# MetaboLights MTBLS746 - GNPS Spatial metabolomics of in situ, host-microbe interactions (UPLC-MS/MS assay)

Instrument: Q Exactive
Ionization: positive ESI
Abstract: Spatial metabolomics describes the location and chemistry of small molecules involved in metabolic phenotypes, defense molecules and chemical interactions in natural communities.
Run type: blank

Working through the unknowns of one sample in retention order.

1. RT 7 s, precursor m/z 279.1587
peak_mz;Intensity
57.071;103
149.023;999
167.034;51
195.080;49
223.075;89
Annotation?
Tentatively MEHP, CCCCC(CC)COC(=O)c1ccccc1C(=O)O or a related isomer (C16H22O4, [M+H]+). Likely class: Benzene and substituted derivatives. Confidence 0.64.
Candidates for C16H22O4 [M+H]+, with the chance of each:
  MEHP, CCCCC(CC)COC(=O)c1ccccc1C(=O)O (0.32)
  Octyl hydrogen phthalate, CCCCCCCCOC(=O)c1ccccc1C(=O)O (0.04)
  not listed (0.64)
Peaks:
  57.071 C4H9+
  149.023 C8H5O3+ (loss of C8H18O)
  167.034 C8H7O4+ (loss of C8H16)
  195.080 C14H11O+ (loss of C2H12O3)

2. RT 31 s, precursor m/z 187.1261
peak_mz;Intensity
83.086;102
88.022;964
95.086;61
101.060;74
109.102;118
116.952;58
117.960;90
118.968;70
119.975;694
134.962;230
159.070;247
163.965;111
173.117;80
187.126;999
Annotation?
Best ion formula, uncertain: C9H19N2S+. This spectrum alone may not be enough to confirm it.

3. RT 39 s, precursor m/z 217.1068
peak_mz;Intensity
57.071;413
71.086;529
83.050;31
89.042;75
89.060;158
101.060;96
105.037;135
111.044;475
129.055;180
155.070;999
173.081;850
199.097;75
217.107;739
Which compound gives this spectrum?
Best ion formula, uncertain: C10H17O5+. A better scan would help confirm this. Confidence 0.84.
Peaks:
  57.071 C4H9+ (loss of C6H8O5)
  71.086 C5H11+ (loss of C5H6O5)
  89.060 C4H9O2+ (loss of C6H8O3)
  101.060 C5H9O2+ (loss of C5H8O3)
  111.044 C6H7O2+ (loss of C4H10O3)
  129.055 C6H9O3+ (loss of C4H8O2)
  155.070 C8H11O3+ (loss of C2H6O2)
  173.081 C8H13O4+ (loss of C2H4O)
  199.097 C10H15O4+ (loss of H2O)
  217.107 precursor

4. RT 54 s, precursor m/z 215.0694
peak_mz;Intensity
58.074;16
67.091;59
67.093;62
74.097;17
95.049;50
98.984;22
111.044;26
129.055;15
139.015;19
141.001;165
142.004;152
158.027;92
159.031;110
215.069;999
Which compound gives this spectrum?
By mass alone: 111.044 C6H7O2+, 95.049 C6H7O+, 74.097 C4H12N+.

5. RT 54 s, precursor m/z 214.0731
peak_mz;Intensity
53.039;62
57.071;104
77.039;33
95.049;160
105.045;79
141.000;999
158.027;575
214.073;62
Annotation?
By mass alone: 105.045 C6H5N2+, 95.049 C6H7O+, 57.071 C4H9+, 53.039 C4H5+.

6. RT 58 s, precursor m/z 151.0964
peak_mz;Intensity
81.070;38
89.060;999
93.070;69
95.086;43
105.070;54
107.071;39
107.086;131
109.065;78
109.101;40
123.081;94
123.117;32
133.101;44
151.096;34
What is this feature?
Tentatively Triethylene glycol, OCCOCCOCCO or a related isomer (C6H14O4, [M+H]+). Likely class: Organooxygen compounds. Confidence 0.52.
Candidates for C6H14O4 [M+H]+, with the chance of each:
  Triethylene glycol, OCCOCCOCCO (0.46)
  not listed (0.54)
Peaks:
  89.060 C4H9O2+ (loss of C2H6O2)
  151.096 precursor

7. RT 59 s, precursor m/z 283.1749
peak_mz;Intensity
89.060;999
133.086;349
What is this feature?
[M+H]+ of C12H26O7; best candidate, uncertain: Hexaethylene glycol, OCCOCCOCCOCCOCCOCCO. Likely class: Organooxygen compounds. Confidence 0.64.
Candidates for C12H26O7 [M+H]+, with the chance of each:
  Hexaethylene glycol, OCCOCCOCCOCCOCCOCCO (0.64)
  not listed (0.36)
Peaks:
  89.060 C4H9O2+ (loss of C8H18O5)
  133.086 C6H13O3+ (loss of C6H14O4)

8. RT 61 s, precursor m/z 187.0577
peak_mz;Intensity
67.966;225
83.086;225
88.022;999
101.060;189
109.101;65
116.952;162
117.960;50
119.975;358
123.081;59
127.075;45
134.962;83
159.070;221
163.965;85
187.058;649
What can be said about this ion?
Best ion formula, uncertain: C6H12NaO5+. This spectrum alone may not be enough to confirm it.
